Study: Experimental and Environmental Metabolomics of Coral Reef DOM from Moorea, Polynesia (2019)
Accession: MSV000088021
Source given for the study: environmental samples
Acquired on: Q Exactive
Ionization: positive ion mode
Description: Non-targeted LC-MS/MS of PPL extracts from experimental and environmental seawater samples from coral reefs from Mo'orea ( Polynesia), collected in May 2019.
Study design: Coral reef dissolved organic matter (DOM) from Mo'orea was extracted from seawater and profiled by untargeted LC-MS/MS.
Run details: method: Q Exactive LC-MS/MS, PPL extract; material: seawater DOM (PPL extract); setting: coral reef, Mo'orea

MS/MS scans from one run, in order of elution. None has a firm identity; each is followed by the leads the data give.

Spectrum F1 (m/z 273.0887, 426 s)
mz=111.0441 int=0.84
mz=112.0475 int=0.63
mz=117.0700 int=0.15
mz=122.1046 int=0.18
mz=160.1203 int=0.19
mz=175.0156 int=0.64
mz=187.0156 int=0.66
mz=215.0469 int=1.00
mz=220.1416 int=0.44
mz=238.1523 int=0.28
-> Tentative composition C12H18O5P+. A better scan would help confirm this. (p = 0.76).
Fragment ions: m/z 215.0469 C9H12O4P+ (C3H6O lost); m/z 187.0156 C7H8O4P+ (C5H10O lost); m/z 175.0156 C6H8O4P+ (C6H10O lost); m/z 117.0700 C9H9+ (C3H9O5P lost); m/z 111.0441 C6H7O2+ (C6H11O3P lost)

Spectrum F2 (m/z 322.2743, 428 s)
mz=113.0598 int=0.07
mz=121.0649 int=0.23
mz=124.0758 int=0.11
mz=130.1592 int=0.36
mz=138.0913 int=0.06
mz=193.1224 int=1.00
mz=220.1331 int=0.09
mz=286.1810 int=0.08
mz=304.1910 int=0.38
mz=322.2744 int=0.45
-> Ion C20H36NO2+, likely [M+H]+ of C20H35NO2; structure open. (p = 0.73).
Fragment ions: m/z 322.2744 C20H36NO2+ (precursor); m/z 193.1224 C12H17O2+ (C8H19N lost); m/z 138.0913 C8H12NO+ (C12H24O lost); m/z 130.1592 C8H20N+ (C12H16O2 lost); m/z 124.0758 C7H10NO+ (C13H26O lost); m/z 121.0649 C8H9O+; m/z 113.0598 C6H9O2+

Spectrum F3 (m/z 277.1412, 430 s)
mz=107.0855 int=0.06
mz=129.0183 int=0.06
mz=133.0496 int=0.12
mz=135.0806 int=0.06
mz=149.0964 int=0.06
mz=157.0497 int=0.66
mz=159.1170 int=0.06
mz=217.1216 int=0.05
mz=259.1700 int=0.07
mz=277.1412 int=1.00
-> Ion C14H22NaO4+, likely [M+Na]+ of C14H22O4; structure open. (p = 0.75).
Fragment ions: m/z 277.1412 C14H22NaO4+ (precursor); m/z 217.1216 C14H17O2+ (H5NaO2 lost); m/z 159.1170 C12H15+ (C2H7NaO4 lost); m/z 157.0497 C7H9O4+ (C7H13Na lost); m/z 149.0964 C10H13O+ (C4H9NaO3 lost); m/z 135.0806 C9H11O+ (C5H11NaO3 lost); m/z 133.0496 C5H9O4+ (C9H13Na lost); m/z 129.0183 C5H5O4+ (C9H17Na lost); m/z 107.0855 C8H11+ (C6H11NaO4 lost)

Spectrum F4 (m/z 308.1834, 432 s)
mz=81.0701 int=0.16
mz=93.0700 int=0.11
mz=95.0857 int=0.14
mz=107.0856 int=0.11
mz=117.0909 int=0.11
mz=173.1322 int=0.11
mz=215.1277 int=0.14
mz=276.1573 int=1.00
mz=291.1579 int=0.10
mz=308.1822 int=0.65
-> Tentative composition C15H27NNaO4+. (p = 0.57).
Fragment ions: m/z 308.1822 C15H27NNaO4+ (precursor); m/z 276.1573 C14H23NNaO3+ (CH4O lost); m/z 215.1277 C11H19O4+ (C4H8NNa lost); m/z 173.1322 C13H17+ (C2H10NNaO4 lost); m/z 117.0909 C6H13O2+ (C9H14NNaO2 lost); m/z 107.0856 C8H11+; m/z 95.0857 C7H11+; m/z 93.0700 C7H9+; m/z 81.0701 C6H9+

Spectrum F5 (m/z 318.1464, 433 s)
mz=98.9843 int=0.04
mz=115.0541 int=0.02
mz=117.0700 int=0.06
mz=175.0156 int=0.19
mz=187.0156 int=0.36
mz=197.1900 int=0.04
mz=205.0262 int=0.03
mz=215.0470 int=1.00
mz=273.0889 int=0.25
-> Tentative composition C16H25KNO3+. This ion alone may not settle the call. (p = 0.55).
Fragment ions: m/z 273.0889 C14H18KO3+ (C2H7N lost); m/z 215.0470 C11H12KO2+ (C5H13NO lost); m/z 197.1900 C13H25O+ (C3KNO2 lost); m/z 187.0156 C9H8KO2+ (C7H17NO lost); m/z 175.0156 C8H8KO2+ (C8H17NO lost); m/z 117.0700 C9H9+

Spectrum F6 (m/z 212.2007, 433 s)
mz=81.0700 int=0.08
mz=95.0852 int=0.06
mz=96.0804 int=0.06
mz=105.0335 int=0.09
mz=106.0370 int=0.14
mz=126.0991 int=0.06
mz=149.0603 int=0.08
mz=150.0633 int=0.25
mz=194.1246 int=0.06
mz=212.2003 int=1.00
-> Tentative composition C13H26NO+.

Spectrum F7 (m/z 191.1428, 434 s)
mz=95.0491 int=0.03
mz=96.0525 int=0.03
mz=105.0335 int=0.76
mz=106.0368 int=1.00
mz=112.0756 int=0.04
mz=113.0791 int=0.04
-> Tentative composition C13H19O+. A better scan would help confirm this.

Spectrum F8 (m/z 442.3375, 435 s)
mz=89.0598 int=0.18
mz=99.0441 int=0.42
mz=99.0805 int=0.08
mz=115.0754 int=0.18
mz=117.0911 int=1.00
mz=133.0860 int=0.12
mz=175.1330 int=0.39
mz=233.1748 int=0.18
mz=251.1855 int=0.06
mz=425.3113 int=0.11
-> Likely PPG (7), CC(O)COC(C)COC(C)COC(C)COC(C)COC(C)COC(C)CO or a close isomer (C21H44O8, [M+NH4]+). Class: Organooxygen compounds. (p = 0.76).
Fragment ions: m/z 425.3113 C21H45O8+ (NH3 lost); m/z 251.1855 C12H27O5+ (C9H21NO3 lost); m/z 233.1748 C12H25O4+; m/z 175.1330 C9H19O3+; m/z 133.0860 C6H13O3+; m/z 117.0911 C6H13O2+; m/z 115.0754 C6H11O2+; m/z 99.0805 C6H11O+; m/z 99.0441 C5H7O2+; m/z 89.0598 C4H9O2+
Chance of each structure for C21H44O8 [M+NH4]+: 0.42 PPG (7), CC(O)COC(C)COC(C)COC(C)COC(C)COC(C)COC(C)CO; 0.10 OCCCOCCCOCCCOCCCOCCCOCCCOCCCO; 0.07 CC(O)COCC(C)OCC(C)OCC(C)OCC(C)OCC(C)OCC(C)O; 0.41 other

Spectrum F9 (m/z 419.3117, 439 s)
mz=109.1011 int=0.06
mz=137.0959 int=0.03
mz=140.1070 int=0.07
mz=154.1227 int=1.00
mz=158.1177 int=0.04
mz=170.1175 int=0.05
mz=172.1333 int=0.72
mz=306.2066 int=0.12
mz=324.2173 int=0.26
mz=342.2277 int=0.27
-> Tentative composition C21H43N2O6+. (p = 0.75).
Fragment ions: m/z 342.2277 C18H32NO5+ (C3H11NO lost); m/z 324.2173 C18H30NO4+ (C3H13NO2 lost); m/z 306.2066 C18H28NO3+ (C3H15NO3 lost); m/z 172.1333 C9H18NO2+; m/z 170.1175 C9H16NO2+; m/z 154.1227 C9H16NO+; m/z 140.1070 C8H14NO+; m/z 109.1011 C8H13+

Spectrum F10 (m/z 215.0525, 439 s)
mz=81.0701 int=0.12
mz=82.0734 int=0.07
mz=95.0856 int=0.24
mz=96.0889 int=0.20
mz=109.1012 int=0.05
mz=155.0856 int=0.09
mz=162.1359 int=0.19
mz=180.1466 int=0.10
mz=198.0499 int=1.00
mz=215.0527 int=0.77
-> Ion C13H11OS+, likely [M+H]+ of C13H10OS; structure open. (p = 0.70).
Fragment ions: m/z 215.0527 C13H11OS+ (precursor); m/z 198.0499 C13H10S+•; m/z 155.0856 C12H11+ (COS lost)
Chance of each structure for C13H10OS [M+H]+: 0.22 9H-thioxanthene 10-oxide, O=S1c2ccccc2Cc2ccccc21; 0.04 1-methyldibenzothiophene 5-oxide, Cc1cccc2c1-c1ccccc1S2=O; 0.74 other

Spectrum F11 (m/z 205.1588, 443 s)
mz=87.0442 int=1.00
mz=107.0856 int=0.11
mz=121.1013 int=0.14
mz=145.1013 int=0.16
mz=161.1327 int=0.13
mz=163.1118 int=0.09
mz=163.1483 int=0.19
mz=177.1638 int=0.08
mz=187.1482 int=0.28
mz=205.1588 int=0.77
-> Composition C14H21O+; not identified further. (p = 1.00).
Fragment ions: m/z 205.1588 C14H21O+ (precursor); m/z 187.1482 C14H19+ (H2O lost); m/z 177.1638 C13H21+ (CO lost); m/z 163.1483 C12H19+ (C2H2O lost); m/z 163.1118 C11H15O+ (C3H6 lost); m/z 161.1327 C12H17+ (C2H4O lost); m/z 145.1013 C11H13+ (C3H8O lost); m/z 121.1013 C9H13+ (C5H8O lost); m/z 107.0856 C8H11+ (C6H10O lost)

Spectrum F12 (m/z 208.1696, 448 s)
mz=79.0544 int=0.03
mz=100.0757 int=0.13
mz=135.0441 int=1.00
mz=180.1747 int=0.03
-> Tentative composition C13H22NO+.

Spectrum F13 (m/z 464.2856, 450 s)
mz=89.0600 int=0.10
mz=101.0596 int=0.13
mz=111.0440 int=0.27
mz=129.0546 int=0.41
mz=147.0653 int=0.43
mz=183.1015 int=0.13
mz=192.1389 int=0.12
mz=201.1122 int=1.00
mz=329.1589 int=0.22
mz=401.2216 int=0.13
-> Ion C22H42NO9+, likely [M+NH4]+ of C22H38O9; structure open. (p = 0.86).
Fragment ions: m/z 201.1122 C10H17O4+; m/z 192.1389 C12H18NO+; m/z 183.1015 C10H15O3+; m/z 147.0653 C6H11O4+; m/z 129.0546 C6H9O3+; m/z 111.0440 C6H7O2+; m/z 101.0596 C5H9O2+; m/z 89.0600 C4H9O2+

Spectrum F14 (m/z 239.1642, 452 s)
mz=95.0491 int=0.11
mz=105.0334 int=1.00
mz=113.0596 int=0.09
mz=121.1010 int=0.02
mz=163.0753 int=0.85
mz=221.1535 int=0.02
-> Ion C14H23O3+, likely [M+H]+ of C14H22O3; structure open. (p = 0.84).
Fragment ions: m/z 113.0596 C6H9O2+ (C8H14O lost); m/z 105.0334 C7H5O+ (C7H18O2 lost); m/z 95.0491 C6H7O+ (C8H16O2 lost)

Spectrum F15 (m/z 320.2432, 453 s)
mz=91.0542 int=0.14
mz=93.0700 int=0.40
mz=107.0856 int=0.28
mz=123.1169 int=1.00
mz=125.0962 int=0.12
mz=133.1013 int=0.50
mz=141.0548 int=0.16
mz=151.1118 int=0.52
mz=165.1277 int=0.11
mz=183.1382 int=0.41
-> Ion C16H34NO5+, likely [M+NH4]+ of C16H30O5; structure open. (p = 0.88).
Fragment ions: m/z 165.1277 C11H17O+ (C5H17NO4 lost); m/z 151.1118 C10H15O+ (C6H19NO4 lost); m/z 141.0548 C7H9O3+ (C9H25NO2 lost); m/z 133.1013 C10H13+ (C6H21NO5 lost); m/z 125.0962 C8H13O+ (C8H21NO4 lost); m/z 123.1169 C9H15+ (C7H19NO5 lost); m/z 107.0856 C8H11+; m/z 93.0700 C7H9+; m/z 91.0542 C7H7+

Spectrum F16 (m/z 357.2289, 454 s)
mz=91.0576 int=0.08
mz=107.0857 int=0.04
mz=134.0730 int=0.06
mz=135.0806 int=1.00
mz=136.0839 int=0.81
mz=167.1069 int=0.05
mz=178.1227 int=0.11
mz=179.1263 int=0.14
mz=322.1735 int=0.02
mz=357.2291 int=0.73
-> Tentative composition C20H29N4O2+. (p = 0.54).
Fragment ions: m/z 357.2291 C20H29N4O2+ (precursor); m/z 178.1227 C11H16NO+ (C9H13N3O lost); m/z 167.1069 C10H15O2+ (C10H14N4 lost); m/z 135.0806 C9H11O+; m/z 107.0857 C8H11+

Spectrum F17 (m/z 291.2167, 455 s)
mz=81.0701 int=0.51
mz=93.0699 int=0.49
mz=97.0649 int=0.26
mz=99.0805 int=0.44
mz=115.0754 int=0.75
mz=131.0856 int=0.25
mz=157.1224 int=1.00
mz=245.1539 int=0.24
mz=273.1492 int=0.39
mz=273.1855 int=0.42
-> Ion C15H31O5+, likely [M+H]+ of C15H30O5; structure open. (p = 0.82).
Fragment ions: m/z 157.1224 C9H17O2+ (C6H14O3 lost); m/z 131.0856 C10H11+ (C5H20O5 lost); m/z 115.0754 C6H11O2+ (C9H20O3 lost); m/z 99.0805 C6H11O+ (C9H20O4 lost); m/z 97.0649 C6H9O+ (C9H22O4 lost); m/z 93.0699 C7H9+ (C8H22O5 lost); m/z 81.0701 C6H9+

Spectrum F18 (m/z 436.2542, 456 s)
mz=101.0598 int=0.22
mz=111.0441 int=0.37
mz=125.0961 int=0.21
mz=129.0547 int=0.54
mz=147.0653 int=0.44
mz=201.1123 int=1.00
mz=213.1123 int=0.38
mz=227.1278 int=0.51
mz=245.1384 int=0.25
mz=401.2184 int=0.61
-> Tentatively (AA-BD)2 linear, O=C(O)CCCCC(=O)OCCCCOC(=O)CCCCC(=O)OCCCCO (C20H34O9, [M+NH4]+). (p = 0.59).
Fragment ions: m/z 401.2184 C20H33O8+ (H2O + NH3 lost); m/z 245.1384 C12H21O5+ (C8H17NO4 lost); m/z 227.1278 C12H19O4+; m/z 213.1123 C11H17O4+; m/z 201.1123 C10H17O4+; m/z 147.0653 C6H11O4+; m/z 129.0547 C6H9O3+; m/z 125.0961 C8H13O+; m/z 111.0441 C6H7O2+; m/z 101.0598 C5H9O2+
Chance of each structure for C20H34O9 [M+NH4]+: 0.59 (AA-BD)2 linear, O=C(O)CCCCC(=O)OCCCCOC(=O)CCCCC(=O)OCCCCO; 0.41 other

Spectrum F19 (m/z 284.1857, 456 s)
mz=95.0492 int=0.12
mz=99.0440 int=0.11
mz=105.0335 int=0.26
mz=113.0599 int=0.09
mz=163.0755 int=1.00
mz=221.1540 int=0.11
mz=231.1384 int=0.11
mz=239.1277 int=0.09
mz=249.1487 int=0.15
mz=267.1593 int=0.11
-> Ion C15H26NO4+, likely [M+NH4]+ of C15H22O4; structure open.

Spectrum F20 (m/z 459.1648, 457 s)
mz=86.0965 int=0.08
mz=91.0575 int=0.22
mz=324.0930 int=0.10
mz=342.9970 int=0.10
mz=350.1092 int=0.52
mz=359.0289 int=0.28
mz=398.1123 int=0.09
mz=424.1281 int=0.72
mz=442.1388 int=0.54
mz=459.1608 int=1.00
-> Precursor loses NH3 to 442.1388, H2O + NH3 to 424.1281. Low-mass fragments fit 86.0965 C5H12N+.

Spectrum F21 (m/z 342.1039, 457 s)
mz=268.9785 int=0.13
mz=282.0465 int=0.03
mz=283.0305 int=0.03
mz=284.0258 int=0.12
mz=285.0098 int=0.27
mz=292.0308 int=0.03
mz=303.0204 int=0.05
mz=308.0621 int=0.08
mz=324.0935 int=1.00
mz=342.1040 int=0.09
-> Precursor loses H2O to 324.0935. Ranked ion formulas (unconfirmed): C21H13FN3O+ 0.60. If right, neutral C21H12FN3O, [M+H]+.

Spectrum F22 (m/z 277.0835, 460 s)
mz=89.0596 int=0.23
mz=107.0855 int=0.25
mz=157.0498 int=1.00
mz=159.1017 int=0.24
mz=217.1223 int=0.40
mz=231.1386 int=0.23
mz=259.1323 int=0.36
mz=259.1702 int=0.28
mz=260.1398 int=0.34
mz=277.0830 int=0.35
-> Low-mass fragments fit 159.1017 C8H15O3+, 157.0498 C7H9O4+, 107.0855 C8H11+, 89.0596 C4H9O2+. Commonly read as 89.0596 (polyethylene glycol unit), though other structures fit.

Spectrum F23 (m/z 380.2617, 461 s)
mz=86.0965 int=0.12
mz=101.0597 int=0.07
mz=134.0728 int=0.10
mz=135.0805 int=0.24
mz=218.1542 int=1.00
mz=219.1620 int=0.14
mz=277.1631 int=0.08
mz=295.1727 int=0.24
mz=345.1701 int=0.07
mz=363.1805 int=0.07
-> Low-mass fragments fit 135.0805 C9H11O+, 101.0597 C5H9O2+, 86.0965 C5H12N+. Ranked ion formulas (unconfirmed): C22H38NO2S+ 0.21.

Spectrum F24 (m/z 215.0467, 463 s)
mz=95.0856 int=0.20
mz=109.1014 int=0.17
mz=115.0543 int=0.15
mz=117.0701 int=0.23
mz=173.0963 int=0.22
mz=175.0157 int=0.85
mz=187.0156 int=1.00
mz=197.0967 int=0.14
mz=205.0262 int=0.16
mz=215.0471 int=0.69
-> Ion C9H12O4P+, likely [M+H]+ of C9H11O4P; structure open. (p = 0.87).
Fragment ions: m/z 215.0471 C9H12O4P+ (precursor); m/z 187.0156 C7H8O4P+ (C2H4 lost); m/z 175.0157 C6H8O4P+ (C3H4 lost); m/z 117.0701 C9H9+ (H3PO4 lost); m/z 115.0543 C9H7+ (H5O4P lost); m/z 95.0856 C7H11+ (C2HO4P lost)

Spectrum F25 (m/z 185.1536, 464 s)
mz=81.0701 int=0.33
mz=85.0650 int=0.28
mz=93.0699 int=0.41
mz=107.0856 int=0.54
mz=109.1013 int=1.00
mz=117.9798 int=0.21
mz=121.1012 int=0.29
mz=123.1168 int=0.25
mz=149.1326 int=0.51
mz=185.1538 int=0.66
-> Ion C11H21O2+, likely [M+H]+ of C11H20O2; structure open. (p = 0.88).
Fragment ions: m/z 185.1538 C11H21O2+ (precursor); m/z 149.1326 C11H17+ (2 H2O lost); m/z 123.1168 C9H15+ (C2H6O2 lost); m/z 121.1012 C9H13+ (C2H8O2 lost); m/z 109.1013 C8H13+ (C3H8O2 lost); m/z 107.0856 C8H11+ (C3H10O2 lost); m/z 93.0699 C7H9+ (C4H12O2 lost); m/z 85.0650 C5H9O+ (C6H12O lost); m/z 81.0701 C6H9+ (C5H12O2 lost)

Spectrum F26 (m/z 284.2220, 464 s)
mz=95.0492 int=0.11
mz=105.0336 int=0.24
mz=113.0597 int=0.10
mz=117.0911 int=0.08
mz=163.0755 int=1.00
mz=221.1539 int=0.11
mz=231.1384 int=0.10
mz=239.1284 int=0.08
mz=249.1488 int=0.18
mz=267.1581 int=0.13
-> Ion C16H30NO3+, likely [M+NH4]+ of C16H26O3; structure open. Some main peaks are unassigned, so the spectrum may be mixed.

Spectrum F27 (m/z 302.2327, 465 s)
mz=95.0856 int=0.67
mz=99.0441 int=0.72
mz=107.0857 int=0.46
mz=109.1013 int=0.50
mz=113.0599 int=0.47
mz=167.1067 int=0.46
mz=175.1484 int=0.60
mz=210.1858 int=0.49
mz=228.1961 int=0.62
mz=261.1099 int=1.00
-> Tentative composition C16H32NO4+. (p = 0.56).
Fragment ions: m/z 228.1961 C13H26NO2+ (C3H6O2 lost); m/z 210.1858 C13H24NO+ (C3H8O3 lost); m/z 175.1484 C13H19+ (C3H13NO4 lost); m/z 113.0599 C6H9O2+ (C10H23NO2 lost); m/z 109.1013 C8H13+ (C8H19NO4 lost); m/z 107.0857 C8H11+ (C8H21NO4 lost); m/z 99.0441 C5H7O2+; m/z 95.0856 C7H11+

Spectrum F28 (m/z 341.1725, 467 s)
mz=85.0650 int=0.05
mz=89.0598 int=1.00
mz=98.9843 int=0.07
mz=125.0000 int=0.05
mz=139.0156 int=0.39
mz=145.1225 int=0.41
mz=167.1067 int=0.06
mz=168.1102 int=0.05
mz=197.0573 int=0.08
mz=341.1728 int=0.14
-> Tentative composition C14H30O7P+. (p = 0.75).
Fragment ions: m/z 341.1728 C14H30O7P+ (precursor); m/z 197.0573 C6H14O5P+ (C8H16O2 lost); m/z 167.1067 C10H15O2+ (C4H15O5P lost); m/z 145.1225 C8H17O2+ (C6H13O5P lost); m/z 139.0156 C3H8O4P+; m/z 125.0000 C2H6O4P+; m/z 98.9843 H4O4P+; m/z 89.0598 C4H9O2+; m/z 85.0650 C5H9O+

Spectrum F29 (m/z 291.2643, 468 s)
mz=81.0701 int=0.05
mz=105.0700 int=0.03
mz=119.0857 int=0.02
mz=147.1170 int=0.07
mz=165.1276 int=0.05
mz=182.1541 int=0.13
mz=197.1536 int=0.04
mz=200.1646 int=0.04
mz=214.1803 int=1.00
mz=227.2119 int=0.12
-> Ranked ion formulas (unconfirmed): C15H35N2O3+ 0.13.

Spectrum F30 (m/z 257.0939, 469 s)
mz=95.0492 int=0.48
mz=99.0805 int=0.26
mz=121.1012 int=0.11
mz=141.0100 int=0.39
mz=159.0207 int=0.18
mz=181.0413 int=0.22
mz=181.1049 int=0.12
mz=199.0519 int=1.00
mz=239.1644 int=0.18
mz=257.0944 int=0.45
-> Ranked ion formulas (unconfirmed): C12H18O4P+ 0.53; C13H18ClO3+ 0.10. If right, neutral C12H17O4P, [M+H]+. Assuming C12H18O4P+: fragments: 199.0519 C9H12O3P+, 159.0207 C6H8O3P+, 121.1012 C9H13+, 99.0805 C6H11O+, 95.0492 C6H7O+.
